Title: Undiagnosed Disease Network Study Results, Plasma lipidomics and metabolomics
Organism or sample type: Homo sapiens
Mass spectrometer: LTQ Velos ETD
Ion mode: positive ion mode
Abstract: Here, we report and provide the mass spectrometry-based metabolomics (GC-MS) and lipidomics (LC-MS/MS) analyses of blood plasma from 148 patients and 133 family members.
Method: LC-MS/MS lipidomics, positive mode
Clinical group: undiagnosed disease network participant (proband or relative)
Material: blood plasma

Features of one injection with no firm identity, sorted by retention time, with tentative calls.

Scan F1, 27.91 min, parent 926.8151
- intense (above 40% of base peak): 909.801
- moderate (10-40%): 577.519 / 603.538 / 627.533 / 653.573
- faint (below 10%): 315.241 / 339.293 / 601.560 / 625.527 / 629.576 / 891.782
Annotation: The ion is C59H108NO6+.

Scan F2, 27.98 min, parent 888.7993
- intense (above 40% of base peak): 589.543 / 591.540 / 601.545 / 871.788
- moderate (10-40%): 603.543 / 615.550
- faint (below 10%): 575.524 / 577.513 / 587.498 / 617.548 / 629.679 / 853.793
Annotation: The ion is C56H106NO6+. This scan alone may not settle the call.

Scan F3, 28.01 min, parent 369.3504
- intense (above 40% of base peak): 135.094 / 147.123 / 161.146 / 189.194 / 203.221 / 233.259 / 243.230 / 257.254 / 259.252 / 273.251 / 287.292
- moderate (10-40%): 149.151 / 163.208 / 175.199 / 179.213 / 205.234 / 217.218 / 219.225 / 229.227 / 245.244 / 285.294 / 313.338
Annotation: The ion is C27H45+. This scan alone may not settle the call. Some main peaks are unassigned, so the spectrum may be mixed.

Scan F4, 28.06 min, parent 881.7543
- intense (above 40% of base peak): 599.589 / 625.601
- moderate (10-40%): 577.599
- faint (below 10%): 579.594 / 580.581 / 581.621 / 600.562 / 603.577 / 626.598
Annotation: The ion is C55H102NaO6+. This scan alone may not settle the call.

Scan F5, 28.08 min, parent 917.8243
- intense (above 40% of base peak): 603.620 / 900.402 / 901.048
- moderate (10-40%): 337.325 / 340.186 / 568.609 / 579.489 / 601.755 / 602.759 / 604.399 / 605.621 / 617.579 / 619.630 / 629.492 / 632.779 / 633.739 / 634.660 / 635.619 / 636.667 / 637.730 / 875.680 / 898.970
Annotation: Tentative composition C57H109N2O6+. This scan alone may not settle the call.

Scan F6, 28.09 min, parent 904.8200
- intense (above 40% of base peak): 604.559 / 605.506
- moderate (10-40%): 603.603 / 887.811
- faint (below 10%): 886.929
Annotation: Tentative composition C57H108NO6+. The selected precursor is its M+2 isotope peak.

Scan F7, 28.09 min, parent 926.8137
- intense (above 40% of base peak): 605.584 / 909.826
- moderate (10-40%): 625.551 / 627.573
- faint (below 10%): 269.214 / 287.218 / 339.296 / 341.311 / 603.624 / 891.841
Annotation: Tentative composition C59H108NO6+.

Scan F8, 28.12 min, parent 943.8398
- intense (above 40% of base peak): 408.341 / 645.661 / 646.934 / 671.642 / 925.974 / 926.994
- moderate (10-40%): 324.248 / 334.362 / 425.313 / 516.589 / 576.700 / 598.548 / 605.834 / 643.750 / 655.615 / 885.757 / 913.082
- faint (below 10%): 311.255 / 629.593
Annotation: Tentative composition C59H111N2O6+. This ion alone may not settle the call.

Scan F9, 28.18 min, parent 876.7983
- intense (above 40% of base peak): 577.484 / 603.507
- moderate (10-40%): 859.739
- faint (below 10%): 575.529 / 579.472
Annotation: Tentative composition C55H106NO6+.
Peak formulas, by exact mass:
  577.484: C36H65O5+

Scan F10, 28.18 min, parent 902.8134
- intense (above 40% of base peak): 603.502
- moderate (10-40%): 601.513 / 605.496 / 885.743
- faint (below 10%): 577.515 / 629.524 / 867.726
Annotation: Tentative composition C57H108NO6+.

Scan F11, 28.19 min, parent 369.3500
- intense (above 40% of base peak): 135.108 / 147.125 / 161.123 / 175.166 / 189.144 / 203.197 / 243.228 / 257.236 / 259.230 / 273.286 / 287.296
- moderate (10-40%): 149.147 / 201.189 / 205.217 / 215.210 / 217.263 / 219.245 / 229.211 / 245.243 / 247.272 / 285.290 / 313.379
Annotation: The ion is C27H45+. This scan alone may not settle the call. Some main peaks are unassigned, so the spectrum may be mixed.

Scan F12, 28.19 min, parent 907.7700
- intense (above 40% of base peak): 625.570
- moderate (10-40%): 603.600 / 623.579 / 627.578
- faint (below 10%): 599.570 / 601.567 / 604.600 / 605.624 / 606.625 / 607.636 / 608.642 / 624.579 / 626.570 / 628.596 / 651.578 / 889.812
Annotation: The ion is C57H104NaO6+. This scan alone may not settle the call.

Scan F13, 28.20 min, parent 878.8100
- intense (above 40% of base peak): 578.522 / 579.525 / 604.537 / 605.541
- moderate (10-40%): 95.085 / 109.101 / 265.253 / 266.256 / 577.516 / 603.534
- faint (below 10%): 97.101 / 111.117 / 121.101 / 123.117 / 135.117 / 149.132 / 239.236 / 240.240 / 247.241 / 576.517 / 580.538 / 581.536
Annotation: Small ions: 135.117 C10H15+, 123.117 C9H15+, 121.101 C9H13+, 109.101 C8H13+, 97.101 C7H13+, 95.085 C7H11+. No confident formula. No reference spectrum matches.

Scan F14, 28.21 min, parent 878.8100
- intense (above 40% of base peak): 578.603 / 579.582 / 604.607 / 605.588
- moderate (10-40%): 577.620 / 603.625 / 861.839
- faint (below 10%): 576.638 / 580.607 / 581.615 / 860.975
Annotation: Tentative composition C55H106NO6+. The selected precursor is its M+2 isotope peak.

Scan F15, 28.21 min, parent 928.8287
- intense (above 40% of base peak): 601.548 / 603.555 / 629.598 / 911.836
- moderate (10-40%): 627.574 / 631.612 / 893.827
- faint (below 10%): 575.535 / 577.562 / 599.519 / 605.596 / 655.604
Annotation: Tentative composition C59H110NO6+.

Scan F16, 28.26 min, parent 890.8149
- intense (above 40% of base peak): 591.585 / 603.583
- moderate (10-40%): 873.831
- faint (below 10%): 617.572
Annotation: The ion is C56H108NO6+. This scan alone may not settle the call.

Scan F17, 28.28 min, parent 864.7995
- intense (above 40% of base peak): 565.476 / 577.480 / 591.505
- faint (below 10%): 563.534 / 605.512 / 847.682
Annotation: Tentative composition C54H106NO6+. Some main peaks are unassigned, so the spectrum may be mixed.

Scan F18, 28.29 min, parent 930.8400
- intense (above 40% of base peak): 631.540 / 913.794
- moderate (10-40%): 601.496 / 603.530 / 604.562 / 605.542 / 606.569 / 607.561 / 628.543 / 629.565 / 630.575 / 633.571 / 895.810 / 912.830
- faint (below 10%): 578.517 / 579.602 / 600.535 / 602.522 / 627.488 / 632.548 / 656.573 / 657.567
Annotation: Tentative composition C59H110NO6+. The selected precursor is its M+2 isotope peak.

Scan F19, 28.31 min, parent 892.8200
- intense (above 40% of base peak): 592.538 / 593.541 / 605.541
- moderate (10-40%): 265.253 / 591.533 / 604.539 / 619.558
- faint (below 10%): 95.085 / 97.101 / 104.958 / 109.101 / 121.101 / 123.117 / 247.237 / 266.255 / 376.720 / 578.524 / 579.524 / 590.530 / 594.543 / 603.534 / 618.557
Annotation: The ion is C56H108NO6+. The selected precursor is its M+2 isotope peak.

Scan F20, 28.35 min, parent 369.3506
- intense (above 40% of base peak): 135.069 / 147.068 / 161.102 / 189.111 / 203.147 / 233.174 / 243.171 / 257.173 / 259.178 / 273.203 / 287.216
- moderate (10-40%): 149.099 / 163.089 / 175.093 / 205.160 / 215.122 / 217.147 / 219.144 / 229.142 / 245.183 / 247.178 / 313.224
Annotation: The ion is C27H45+. This scan alone may not settle the call. Some main peaks are unassigned, so the spectrum may be mixed.

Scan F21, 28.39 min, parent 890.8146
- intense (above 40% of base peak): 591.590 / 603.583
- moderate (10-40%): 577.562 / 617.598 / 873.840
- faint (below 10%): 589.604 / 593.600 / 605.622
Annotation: The ion is C56H108NO6+. This scan alone may not settle the call.

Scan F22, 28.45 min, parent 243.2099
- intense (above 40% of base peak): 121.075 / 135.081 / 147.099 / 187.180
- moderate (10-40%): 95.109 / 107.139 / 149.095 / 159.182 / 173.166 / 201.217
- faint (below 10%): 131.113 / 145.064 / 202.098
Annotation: The ion is C18H27+. This scan alone may not settle the call. Some main peaks are unassigned, so the spectrum may be mixed.
